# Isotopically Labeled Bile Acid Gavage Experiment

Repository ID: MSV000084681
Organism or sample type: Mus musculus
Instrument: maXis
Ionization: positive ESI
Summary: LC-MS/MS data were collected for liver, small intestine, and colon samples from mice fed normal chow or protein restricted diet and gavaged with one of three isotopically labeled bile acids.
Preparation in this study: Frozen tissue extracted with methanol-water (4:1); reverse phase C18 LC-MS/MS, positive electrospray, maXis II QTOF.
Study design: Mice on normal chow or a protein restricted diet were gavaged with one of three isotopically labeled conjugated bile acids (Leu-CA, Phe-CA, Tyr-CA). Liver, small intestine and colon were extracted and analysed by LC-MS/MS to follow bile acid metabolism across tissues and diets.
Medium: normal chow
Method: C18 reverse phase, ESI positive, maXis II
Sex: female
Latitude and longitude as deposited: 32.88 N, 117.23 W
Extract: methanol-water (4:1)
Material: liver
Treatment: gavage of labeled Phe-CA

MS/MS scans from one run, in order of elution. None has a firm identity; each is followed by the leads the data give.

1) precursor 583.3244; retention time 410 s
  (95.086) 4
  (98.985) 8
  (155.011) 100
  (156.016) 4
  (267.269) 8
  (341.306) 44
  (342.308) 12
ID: Likely the lipid LPI 18:0 (C27H53O12P, [M+H-H2O]+).
Peak assignments: 341.306 C21H41O3+; 267.269 C18H35O+; 155.011 C3H8O5P+; 98.985 H4O4P+; 95.086 C7H11+

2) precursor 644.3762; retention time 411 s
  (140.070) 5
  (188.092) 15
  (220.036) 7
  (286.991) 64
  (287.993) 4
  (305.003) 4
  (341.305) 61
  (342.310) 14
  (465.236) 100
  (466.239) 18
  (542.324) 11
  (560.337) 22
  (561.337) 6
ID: Composition C29H59NO12P+; not identified further. A better scan would help confirm this.

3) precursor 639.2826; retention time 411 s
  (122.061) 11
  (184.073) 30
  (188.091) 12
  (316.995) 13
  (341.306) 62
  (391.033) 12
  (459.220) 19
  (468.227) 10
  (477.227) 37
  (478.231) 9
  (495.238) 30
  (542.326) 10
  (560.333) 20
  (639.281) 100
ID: Precursor loses C6H12O6 to 459.220. Fragments with one fitting formula: 122.061 C7H8NO+.
